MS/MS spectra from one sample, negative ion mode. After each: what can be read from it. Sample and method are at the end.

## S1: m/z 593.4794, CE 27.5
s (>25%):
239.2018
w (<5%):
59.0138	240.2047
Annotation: Best ion formula, uncertain: C36H65O6-.
Peak formulas, by exact mass: 239.2018 C15H27O2-

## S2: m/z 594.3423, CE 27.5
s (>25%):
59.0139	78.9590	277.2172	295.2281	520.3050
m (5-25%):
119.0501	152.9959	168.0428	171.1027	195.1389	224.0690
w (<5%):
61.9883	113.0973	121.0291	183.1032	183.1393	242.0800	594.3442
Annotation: Tentatively the lipid LPC 18:2;O (C26H50NO8P, [M+CH3COO]-).
Peak formulas, by exact mass: 59.0139 C2H3O2- | 78.9590 O3P- | 119.0501 C8H7O- | 152.9959 C3H6O5P- | 168.0428 C4H11NO4P- | 171.1027 C9H15O3- | 195.1389 C12H19O2- | 224.0690 C7H15NO5P- | 277.2172 C18H29O2- | 295.2281 C18H31O3- | 520.3050 C25H47NO8P- loss of C3H6O2 | 594.3442 C28H53NO10P- (precursor)

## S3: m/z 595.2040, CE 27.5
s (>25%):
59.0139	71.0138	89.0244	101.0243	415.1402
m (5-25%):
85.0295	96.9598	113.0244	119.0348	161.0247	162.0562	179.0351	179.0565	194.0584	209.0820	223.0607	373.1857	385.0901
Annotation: Best ion formula, uncertain: C28H35O14-.
Chance of each structure for C27H34O12 [M+HCOO]-: 0.31 Dehydroborapetoside B, COC(=O)C1=CC(O)CC2C3(C)CC(c4ccoc4)OC(=O)C3=CC(OC3OC(CO)C(O)C(O)C3O)C12C | 0.69 none of these
Peak formulas, by exact mass: 59.0139 C2H3O2- | 71.0138 C3H3O2- | 85.0295 C4H5O2- | 89.0244 C3H5O3- | 101.0243 C4H5O3- | 113.0244 C5H5O3- | 119.0348 C4H7O4- | 161.0247 C9H5O3- | 179.0351 C9H7O4- | 179.0565 C6H11O6- | 194.0584 C10H10O4-• | 209.0820 C11H13O4- | 223.0607 C11H11O5- | 373.1857 C18H29O8- | 415.1402 C22H23O8-

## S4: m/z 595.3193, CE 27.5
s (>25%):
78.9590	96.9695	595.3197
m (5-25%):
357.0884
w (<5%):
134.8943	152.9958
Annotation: [M-H]- of C27H53N2O8PS; a weak lead is hexadecanoyl-4'-phosphopantetheine, CCCCCCCCCCCCCCCC(=O)SCCNC(=O)CCNC(=O)C(O)C(C)(C)COP(=O)(O)O or something close to it.
Chance of each structure for C27H53N2O8PS [M-H]-: 0.53 hexadecanoyl-4'-phosphopantetheine, CCCCCCCCCCCCCCCC(=O)SCCNC(=O)CCNC(=O)C(O)C(C)(C)COP(=O)(O)O | 0.47 none of these
Peak formulas, by exact mass: 78.9590 O3P- | 96.9695 H2O4P- | 357.0884 C11H22N2O7PS- | 595.3197 C27H52N2O8PS- (precursor)

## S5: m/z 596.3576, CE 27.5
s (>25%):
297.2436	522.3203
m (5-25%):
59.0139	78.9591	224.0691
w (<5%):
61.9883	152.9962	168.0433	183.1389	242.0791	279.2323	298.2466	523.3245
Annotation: Tentatively the lipid LPC 18:1;O (C26H52NO8P, [M+CH3COO]-).
Peak formulas, by exact mass: 59.0139 C2H3O2- | 78.9591 O3P- | 224.0691 C7H15NO5P- | 297.2436 C18H33O3- | 522.3203 C25H49NO8P- loss of C3H6O2

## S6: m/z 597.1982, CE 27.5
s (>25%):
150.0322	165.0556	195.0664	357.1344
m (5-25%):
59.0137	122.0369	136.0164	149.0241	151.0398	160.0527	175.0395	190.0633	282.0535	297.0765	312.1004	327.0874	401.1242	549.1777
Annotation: Formula candidates: C31H33O12-, score 0.81. Top candidate: [M-H]- of C31H34O12. If C31H33O12-: fragments: 549.1777 C30H29O10-, 401.1242 C21H21O8-, 357.1344 C20H21O6-, 327.0874 C18H15O6-, 297.0765 C17H13O5-, 195.0664 C10H11O4-, 175.0395 C10H7O3-, 165.0556 C9H9O3-, 151.0398 C8H7O3-, 149.0241 C8H5O3-, 59.0137 C2H3O2-.

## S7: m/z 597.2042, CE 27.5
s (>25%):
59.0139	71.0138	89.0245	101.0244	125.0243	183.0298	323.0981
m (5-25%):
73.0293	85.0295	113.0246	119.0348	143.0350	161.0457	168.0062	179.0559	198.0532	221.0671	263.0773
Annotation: C24H37O17-; most likely C23H36O15 as [M+HCOO]-. No structure assigned.
Peak formulas, by exact mass: 59.0139 C2H3O2- | 71.0138 C3H3O2- | 73.0293 C3H5O2- | 85.0295 C4H5O2- | 89.0245 C3H5O3- | 101.0244 C4H5O3- | 113.0246 C5H5O3- | 119.0348 C4H7O4- | 125.0243 C6H5O3- | 143.0350 C6H7O4- | 161.0457 C6H9O5- | 168.0062 C7H4O5-• | 179.0559 C6H11O6- | 183.0298 C8H7O5- | 198.0532 C9H10O5-• | 221.0671 C8H13O7- | 263.0773 C10H15O8- | 323.0981 C12H19O10-

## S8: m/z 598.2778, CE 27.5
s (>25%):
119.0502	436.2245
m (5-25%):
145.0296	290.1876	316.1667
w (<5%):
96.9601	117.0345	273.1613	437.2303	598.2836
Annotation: Neutral losses: C6H10O5 to 436.2245. Formula candidates: C29H45NO10P-, score 0.77; C32H44N3O4S2-, score 0.10; C31H40N3O9-, score 0.09. Top candidate: [M-H]- of C29H46NO10P. If C29H45NO10P-: assigned ions: 436.2245 C23H35NO5P-, 316.1667 C15H27NO4P-, 290.1876 C14H29NO3P-, 145.0296 C9H5O2-, 119.0502 C8H7O-.

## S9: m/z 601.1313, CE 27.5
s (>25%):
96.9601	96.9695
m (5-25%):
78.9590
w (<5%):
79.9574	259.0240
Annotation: Likely inorganic or metal-containing ion.

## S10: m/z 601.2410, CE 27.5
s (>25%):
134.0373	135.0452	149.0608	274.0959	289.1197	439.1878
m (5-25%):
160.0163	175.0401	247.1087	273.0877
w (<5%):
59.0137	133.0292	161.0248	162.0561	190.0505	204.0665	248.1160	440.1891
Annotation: Best ion formula, uncertain: C30H37N2O11-.
Peak formulas, by exact mass: 133.0292 C8H5O2- | 134.0373 C8H6O2-• | 135.0452 C8H7O2- | 149.0608 C9H9O2- | 161.0248 C9H5O3- | 162.0561 C9H8NO2- | 175.0401 C10H7O3- | 204.0665 C11H10NO3- | 247.1087 C13H15N2O3- | 273.0877 C14H13N2O4- | 274.0959 C14H14N2O4-• | 289.1197 C15H17N2O4- | 439.1878 C24H27N2O6-

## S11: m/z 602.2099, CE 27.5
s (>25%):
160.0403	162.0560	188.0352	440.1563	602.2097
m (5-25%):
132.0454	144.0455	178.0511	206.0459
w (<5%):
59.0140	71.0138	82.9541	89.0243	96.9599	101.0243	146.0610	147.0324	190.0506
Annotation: Neutral losses: C6H10O5 to 440.1563. Formula candidates: C26H36NO15-, score 0.72. If C26H36NO15-: main product ions: 440.1563 C20H26NO10-, 206.0459 C10H8NO4-, 188.0352 C10H6NO3-, 178.0511 C9H8NO3-, 162.0560 C9H8NO2-, 160.0403 C9H6NO2-, 144.0455 C9H6NO-, 132.0454 C8H6NO-, 59.0140 C2H3O2-.

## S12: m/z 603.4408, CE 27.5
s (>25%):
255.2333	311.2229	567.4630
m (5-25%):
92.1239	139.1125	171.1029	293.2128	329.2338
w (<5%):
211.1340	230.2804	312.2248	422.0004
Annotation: Best ion formula, uncertain: C40H59O4-.
Peak formulas, by exact mass: 139.1125 C9H15O- | 171.1029 C9H15O3- | 211.1340 C12H19O3- | 255.2333 C16H31O2- | 293.2128 C18H29O3- | 311.2229 C18H31O4-

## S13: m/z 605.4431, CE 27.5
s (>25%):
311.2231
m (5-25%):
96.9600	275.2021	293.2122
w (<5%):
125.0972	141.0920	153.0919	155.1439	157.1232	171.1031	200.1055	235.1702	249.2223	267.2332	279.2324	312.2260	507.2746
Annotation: Formula candidates: C36H61O7-, score 0.65. Top candidate: [M-H]- of C36H62O7. If C36H61O7-: fragments: 311.2231 C18H31O4-, 293.2122 C18H29O3-, 275.2021 C18H27O2-, 235.1702 C15H23O2-.

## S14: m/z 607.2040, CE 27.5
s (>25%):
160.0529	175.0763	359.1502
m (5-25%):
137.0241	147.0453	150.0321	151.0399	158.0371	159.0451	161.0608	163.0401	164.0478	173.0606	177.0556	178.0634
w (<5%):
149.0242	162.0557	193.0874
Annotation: Best ion formula, uncertain: C29H35O14-.
Peak formulas, by exact mass: 137.0241 C7H5O3- | 147.0453 C9H7O2- | 151.0399 C8H7O3- | 159.0451 C10H7O2- | 160.0529 C10H8O2-• | 161.0608 C10H9O2- | 163.0401 C9H7O3- | 173.0606 C11H9O2- | 175.0763 C11H11O2- | 177.0556 C10H9O3- | 359.1502 C20H23O6-

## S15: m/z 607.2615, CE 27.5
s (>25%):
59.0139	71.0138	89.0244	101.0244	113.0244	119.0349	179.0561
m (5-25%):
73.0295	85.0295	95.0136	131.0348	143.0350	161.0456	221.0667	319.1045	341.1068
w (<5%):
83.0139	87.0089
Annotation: C27H43O15-; most likely C25H40O13 as [M+CH3COO]-. No structure assigned.
Peak formulas, by exact mass: 59.0139 C2H3O2- | 71.0138 C3H3O2- | 73.0295 C3H5O2- | 83.0139 C4H3O2- | 85.0295 C4H5O2- | 87.0089 C3H3O3- | 89.0244 C3H5O3- | 95.0136 C5H3O2- | 101.0244 C4H5O3- | 113.0244 C5H5O3- | 119.0349 C4H7O4- | 131.0348 C5H7O4- | 143.0350 C6H7O4- | 161.0456 C6H9O5- | 179.0561 C6H11O6- | 221.0667 C8H13O7-

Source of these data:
Organism listed for the study: Zea mays
MS platform: Q Exactive
Dataset: Reference metabolome of Zea mays, several tissues, redundant spectra removed
